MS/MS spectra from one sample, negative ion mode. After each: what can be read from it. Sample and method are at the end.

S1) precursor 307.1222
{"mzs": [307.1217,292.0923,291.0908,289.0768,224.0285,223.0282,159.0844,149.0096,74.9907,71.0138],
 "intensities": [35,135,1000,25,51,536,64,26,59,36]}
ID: Formula candidates: C13H23O6S- (score 0.66, explains 74%); C16H20ClN2O2- (score 0.34, explains 53%). The first would be C13H24O6S as [M-H]-. If C13H23O6S-: assigned ions: 291.0908 C12H19O6S-, 223.0282 C7H11O6S-, 159.0844 C8H15OS-, 74.9907 C2H3OS-. CE 27.5.

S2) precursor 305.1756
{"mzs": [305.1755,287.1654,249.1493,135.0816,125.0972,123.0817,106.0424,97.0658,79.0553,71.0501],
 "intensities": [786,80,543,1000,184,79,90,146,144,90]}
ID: Tentatively the lipid FA 18:5;O2 (C18H26O4, [M-H]-). CE 27.5.
Peaks: 71.0501 = C4H7O-; 79.0553 = C6H7-; 97.0658 = C6H9O-; 123.0817 = C8H11O-; 125.0972 = C8H13O-; 135.0816 = C9H11O-; 249.1493 = C15H21O3- loss of C3H4O; 287.1654 = C18H23O3- loss of H2O; 305.1755 = C18H25O4- precursor

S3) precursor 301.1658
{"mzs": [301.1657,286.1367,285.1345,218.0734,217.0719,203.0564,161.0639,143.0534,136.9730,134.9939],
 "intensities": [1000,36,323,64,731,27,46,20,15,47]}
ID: Formula candidates: C15H25O6- (score 0.85, explains 59%). The first would be C15H26O6 as [M-H]-. If C15H25O6-: assigned ions: 285.1345 C14H21O6-, 217.0719 C9H13O6-, 134.9939 C3H3O6-. CE 27.5.

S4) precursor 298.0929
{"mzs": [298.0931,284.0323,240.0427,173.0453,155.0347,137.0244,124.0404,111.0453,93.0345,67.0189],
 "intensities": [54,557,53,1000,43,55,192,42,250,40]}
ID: By mass alone: 124.0404 C6H6NO2-, 93.0345 C6H5O-. CE 27.5.

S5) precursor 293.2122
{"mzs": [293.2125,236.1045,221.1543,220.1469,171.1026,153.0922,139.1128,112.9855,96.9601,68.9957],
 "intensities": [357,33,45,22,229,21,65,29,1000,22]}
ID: Ion formula probably C18H29O3-. The call may need more than this one scan. CE 27.5.

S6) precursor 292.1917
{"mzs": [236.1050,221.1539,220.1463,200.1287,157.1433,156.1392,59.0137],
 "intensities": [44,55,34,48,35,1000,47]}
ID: [M-H]- of C17H27NO3, probably Nonivamide, CCCCCCCCC(=O)NCc1ccc(O)c(OC)c1. Class: Phenols. CE 27.5.
Ranked candidates for C17H27NO3 [M-H]-: Nonivamide, CCCCCCCCC(=O)NCc1ccc(O)c(OC)c1 (0.74); Nordihydrocapsaicin, COc1cc(CNC(=O)CCCCCC(C)C)ccc1O (0.16); other (0.10)
Peaks: 59.0137 = C2H3O2-; 156.1392 = C9H18NO- from *NC(=O)CCCCCCCC; 200.1287 = C10H18NO3- loss of C7H8

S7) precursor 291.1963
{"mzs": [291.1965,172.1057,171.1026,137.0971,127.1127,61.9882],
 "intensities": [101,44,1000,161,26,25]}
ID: Tentatively the lipid FA 18:4;O (C18H28O3, [M-H]-). CE 27.5.
Peaks: 137.0971 = C9H13O-; 171.1026 = C9H15O3-; 291.1965 = C18H27O3- precursor

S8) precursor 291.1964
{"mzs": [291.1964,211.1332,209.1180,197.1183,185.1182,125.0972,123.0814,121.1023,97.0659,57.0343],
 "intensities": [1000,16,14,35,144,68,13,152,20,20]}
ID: Likely the lipid FA 18:4;O (C18H28O3, [M-H]-). CE 27.5.
Peaks: 57.0343 = C3H5O-; 97.0659 = C6H9O-; 121.1023 = C9H13-; 123.0814 = C8H11O-; 125.0972 = C8H13O-; 185.1182 = C10H17O3-; 197.1183 = C11H17O3- loss of C7H10; 209.1180 = C12H17O3- loss of C6H10; 291.1964 = C18H27O3- precursor
